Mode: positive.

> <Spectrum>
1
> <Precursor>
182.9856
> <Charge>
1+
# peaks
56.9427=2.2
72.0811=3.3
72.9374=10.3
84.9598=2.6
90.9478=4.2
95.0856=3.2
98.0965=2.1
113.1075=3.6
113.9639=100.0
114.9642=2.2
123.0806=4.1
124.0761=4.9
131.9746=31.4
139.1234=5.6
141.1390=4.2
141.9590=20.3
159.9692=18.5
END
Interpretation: Reads as inorganic or metal-containing ion. Estimated probability 0.80. tR 280 s.

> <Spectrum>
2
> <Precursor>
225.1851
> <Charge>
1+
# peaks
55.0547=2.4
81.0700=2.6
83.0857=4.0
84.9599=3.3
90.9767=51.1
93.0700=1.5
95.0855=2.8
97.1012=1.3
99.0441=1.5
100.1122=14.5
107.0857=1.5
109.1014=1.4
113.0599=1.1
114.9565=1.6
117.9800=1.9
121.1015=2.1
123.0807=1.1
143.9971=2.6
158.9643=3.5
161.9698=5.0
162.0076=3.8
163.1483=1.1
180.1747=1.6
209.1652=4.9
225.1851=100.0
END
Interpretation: Tentative composition C14H25O2+. tR 286 s.

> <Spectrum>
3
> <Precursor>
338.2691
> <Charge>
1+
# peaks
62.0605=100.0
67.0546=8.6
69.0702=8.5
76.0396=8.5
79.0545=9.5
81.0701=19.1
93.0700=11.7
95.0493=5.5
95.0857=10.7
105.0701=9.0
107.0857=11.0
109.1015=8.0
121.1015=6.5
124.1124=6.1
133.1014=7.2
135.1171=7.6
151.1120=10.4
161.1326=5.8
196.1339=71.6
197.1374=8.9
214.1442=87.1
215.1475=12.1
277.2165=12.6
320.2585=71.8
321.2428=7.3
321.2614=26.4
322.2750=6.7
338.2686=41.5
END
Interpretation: Losses from the precursor: H2O to 320.2585. Fragment formulas: 214.1442 C11H20NO3+, 62.0605 C2H8NO+. A weak lead: NAE 18:3;O, C20H35NO3, [M+H]+. Estimated probability 0.68. tR 299 s.

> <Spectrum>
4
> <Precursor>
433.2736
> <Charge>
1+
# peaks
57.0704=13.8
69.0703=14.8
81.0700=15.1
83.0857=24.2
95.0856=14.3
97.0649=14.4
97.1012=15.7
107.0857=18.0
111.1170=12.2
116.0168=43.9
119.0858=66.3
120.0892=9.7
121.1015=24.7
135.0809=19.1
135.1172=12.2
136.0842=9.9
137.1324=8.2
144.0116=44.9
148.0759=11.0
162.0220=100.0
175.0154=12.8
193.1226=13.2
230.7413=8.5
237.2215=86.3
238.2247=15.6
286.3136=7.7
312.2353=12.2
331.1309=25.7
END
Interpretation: Tentative composition C21H41N2O5S+. Estimated probability 0.69. tR 283 s.
Candidates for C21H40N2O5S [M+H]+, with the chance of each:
- CCCCCCCCCCCCCC(O)CC(=O)NC(CS)C(=O)NCC(=O)O (in silico): 0.18
- not listed: 0.82

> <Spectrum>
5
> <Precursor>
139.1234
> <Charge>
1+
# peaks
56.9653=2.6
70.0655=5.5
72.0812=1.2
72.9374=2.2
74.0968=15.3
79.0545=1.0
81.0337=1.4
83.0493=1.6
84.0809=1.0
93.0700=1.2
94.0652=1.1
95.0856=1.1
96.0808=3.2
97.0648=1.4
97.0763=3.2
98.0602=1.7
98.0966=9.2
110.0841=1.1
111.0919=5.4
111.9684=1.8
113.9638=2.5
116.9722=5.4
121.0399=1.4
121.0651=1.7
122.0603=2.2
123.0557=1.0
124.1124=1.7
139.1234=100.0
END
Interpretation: Losses from the precursor: C2H4 to 111.0919, C3H6 to 97.0763. Tentative composition C8H15N2+. This scan alone may not settle the call. Estimated probability 0.86. tR 288 s.

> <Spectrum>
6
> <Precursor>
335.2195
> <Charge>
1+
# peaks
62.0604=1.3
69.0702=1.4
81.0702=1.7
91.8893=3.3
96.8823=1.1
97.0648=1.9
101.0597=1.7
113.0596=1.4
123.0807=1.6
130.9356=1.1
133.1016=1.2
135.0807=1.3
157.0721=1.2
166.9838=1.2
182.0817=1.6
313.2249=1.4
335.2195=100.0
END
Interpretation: Tentative composition C18H32NaO4+. This scan alone may not settle the call. Estimated probability 0.78. tR 274 s.

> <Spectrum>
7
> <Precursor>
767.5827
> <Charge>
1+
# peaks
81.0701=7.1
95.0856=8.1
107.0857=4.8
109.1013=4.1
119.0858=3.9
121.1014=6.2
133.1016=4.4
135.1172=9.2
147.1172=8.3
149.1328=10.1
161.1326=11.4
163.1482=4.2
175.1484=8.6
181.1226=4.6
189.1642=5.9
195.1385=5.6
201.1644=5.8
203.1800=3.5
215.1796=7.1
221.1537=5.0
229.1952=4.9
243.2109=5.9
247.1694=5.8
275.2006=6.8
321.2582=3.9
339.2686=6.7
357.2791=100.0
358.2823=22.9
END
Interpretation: Tentatively CC(CCC(=O)OC1CCC2(C)C(CCC3C2CC(O)C2(C)C(C(C)CCC(=O)O)CCC32)C1)C1CCC2C3CCC4CC(O)CCC4(C)C3CC(O)C12C or a related isomer (C48H78O7, [M+H]+). Likely class: Steroids and steroid derivatives. Estimated probability 0.51. tR 292 s.

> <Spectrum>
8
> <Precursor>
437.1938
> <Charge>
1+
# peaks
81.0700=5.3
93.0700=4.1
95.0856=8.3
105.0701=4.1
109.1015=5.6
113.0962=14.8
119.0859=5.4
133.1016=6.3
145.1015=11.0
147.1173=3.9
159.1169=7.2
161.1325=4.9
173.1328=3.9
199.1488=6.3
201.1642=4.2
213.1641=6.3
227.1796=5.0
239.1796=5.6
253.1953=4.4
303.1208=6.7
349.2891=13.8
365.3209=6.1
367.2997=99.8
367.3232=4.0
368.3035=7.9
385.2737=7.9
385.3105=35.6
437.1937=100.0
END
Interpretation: Tentative composition C24H30NaO6+. This scan alone may not settle the call. Some main peaks are unassigned, so the spectrum may be mixed. tR 298 s.

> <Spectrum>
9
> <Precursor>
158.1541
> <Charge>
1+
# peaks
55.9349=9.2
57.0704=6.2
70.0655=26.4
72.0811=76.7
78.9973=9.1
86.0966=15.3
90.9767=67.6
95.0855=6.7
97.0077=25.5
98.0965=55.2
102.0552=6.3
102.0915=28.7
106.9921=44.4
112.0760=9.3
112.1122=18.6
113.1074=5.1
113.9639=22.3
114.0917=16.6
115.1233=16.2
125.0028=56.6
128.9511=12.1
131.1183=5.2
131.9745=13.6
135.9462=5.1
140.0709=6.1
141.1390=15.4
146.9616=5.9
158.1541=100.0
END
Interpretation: Losses from the precursor: C2H6O to 112.1122, C4H8 to 102.0915. Fragment formulas: 102.0915 C5H12NO+, 98.0965 C6H12N+, 72.0811 C4H10N+. Ion C9H20NO+, likely [M+H]+ of C9H19NO; structure open. tR 283 s.

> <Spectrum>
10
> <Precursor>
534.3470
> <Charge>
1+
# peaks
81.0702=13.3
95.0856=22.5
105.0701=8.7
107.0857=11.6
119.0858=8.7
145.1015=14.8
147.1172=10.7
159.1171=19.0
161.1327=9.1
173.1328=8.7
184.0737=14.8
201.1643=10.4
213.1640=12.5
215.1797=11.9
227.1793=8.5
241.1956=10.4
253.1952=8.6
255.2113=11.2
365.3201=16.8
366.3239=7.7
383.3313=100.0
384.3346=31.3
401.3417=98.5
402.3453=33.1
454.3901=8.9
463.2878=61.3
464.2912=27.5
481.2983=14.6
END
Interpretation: Fragments: 463.2878 C27H43O4S+, 159.1171 C12H15+, 145.1015 C11H13+, 95.0856 C7H11+. Ion C27H52NO7S+, likely [M+NH4]+ of C27H48O7S; structure open. tR 271 s.

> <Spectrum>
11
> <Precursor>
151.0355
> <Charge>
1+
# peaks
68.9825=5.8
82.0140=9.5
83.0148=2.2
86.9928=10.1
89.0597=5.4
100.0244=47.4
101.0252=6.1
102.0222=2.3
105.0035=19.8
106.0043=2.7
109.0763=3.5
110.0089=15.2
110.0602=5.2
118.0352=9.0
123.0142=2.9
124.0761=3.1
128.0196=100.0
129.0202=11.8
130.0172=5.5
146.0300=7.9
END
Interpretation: Likely magnesium adduct ion: MgC5H7N2O2+. Estimated probability 0.79. tR 289 s.

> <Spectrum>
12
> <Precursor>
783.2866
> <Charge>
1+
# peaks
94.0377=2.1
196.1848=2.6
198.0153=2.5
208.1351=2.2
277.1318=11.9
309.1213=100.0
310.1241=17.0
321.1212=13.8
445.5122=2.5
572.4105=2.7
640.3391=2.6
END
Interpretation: Tentative composition C39H44N4NaO12+. Estimated probability 0.55. tR 270 s.
Candidates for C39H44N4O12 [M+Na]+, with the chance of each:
- Bilirubin glucuronide, C=CC1=C(C)C(=Cc2[nH]c(Cc3[nH]c(C=C4NC(=O)C(C)=C4C=C)c(C)c3CCC(=O)O)c(CCC(=O)OC3OC(C(=O)O)C(O)C(O)C3O)c2C)NC1=O: 0.24
- mono(glucosyluronic acid)bilirubin, C=CC1=C(C)C(=Cc2[nH]c(Cc3[nH]c(C=C4NC(=O)C(C)=C4C=C)c(C)c3CCC(=O)OC3OC(C(=O)O)C(O)C(O)C3O)c(CCC(=O)O)c2C)NC1=O: 0.20
- not listed: 0.56

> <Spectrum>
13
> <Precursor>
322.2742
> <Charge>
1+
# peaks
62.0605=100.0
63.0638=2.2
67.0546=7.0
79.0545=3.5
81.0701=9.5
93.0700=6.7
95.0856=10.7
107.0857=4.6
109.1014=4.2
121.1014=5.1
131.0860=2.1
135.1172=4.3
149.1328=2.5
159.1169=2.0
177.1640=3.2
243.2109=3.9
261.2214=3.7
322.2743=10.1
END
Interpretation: A weak lead: NAE 18:3, C20H35NO2, [M+H]+. Estimated probability 0.98. tR 282 s.

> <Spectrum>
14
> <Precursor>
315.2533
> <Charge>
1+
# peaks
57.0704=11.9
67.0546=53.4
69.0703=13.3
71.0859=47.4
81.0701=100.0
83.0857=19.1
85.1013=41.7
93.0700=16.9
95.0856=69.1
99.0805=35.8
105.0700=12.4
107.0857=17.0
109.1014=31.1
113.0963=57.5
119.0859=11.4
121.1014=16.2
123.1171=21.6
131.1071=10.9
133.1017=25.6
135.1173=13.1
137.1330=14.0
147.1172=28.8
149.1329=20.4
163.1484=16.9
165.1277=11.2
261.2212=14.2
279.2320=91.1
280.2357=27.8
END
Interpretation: Losses from the precursor: 2 H2O to 279.2320, 3 H2O to 261.2212. Ion C18H35O4+, likely [M+H]+ of C18H34O4; structure open. Likely class: Fatty Acyls. Estimated probability 0.93. tR 286 s.

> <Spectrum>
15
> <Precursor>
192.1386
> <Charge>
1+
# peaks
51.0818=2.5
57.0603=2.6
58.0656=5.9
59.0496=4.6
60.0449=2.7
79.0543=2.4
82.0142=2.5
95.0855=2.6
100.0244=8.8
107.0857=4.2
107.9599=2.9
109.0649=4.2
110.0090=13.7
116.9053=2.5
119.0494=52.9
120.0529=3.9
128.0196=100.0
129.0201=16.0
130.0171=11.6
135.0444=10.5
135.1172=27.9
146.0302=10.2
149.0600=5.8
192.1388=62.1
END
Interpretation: Tentative composition C12H18NO+. Some main peaks are unassigned, so the spectrum may be mixed. tR 280 s.

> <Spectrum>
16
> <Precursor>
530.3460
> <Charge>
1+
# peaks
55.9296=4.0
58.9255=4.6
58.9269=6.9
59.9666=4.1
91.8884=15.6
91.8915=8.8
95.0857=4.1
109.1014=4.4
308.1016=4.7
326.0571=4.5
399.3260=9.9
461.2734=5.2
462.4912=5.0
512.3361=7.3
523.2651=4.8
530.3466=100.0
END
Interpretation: Losses from the precursor: H2O to 512.3361. Tentative composition C29H49NNaO6+. This ion alone may not settle the call. tR 273 s.

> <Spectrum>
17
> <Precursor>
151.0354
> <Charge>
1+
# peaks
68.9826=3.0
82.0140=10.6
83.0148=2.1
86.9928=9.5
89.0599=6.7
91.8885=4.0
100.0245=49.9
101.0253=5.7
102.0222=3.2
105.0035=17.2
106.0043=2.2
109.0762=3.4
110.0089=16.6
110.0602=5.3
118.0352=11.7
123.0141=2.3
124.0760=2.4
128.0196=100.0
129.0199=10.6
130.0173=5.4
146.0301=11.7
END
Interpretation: Likely magnesium adduct ion: MgC5H7N2O2+. Estimated probability 0.79. tR 267 s.

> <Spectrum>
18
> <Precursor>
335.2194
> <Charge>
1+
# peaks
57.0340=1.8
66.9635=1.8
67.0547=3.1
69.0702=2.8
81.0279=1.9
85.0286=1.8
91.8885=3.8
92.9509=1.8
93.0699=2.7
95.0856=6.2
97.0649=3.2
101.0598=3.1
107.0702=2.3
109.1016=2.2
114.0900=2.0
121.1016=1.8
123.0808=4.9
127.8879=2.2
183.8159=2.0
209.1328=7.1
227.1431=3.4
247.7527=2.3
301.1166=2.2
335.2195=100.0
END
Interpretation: Tentative composition C18H32NaO4+. This scan alone may not settle the call. Estimated probability 0.82. tR 295 s.

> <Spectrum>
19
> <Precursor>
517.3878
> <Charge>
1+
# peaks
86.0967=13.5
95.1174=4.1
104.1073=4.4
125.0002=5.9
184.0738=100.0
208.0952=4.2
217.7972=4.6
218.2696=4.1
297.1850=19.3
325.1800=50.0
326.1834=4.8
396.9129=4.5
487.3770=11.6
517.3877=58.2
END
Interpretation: Losses from the precursor: CH2O to 487.3770. Small ions: 86.0967 C5H12N+. No confident formula. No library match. tR 288 s.

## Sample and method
Sample origin: Homo sapiens
Instrument: Q Exactive
Preparation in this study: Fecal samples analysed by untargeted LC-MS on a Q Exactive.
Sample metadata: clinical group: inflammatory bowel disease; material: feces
Title: IBD Stool Samples Metabolomics
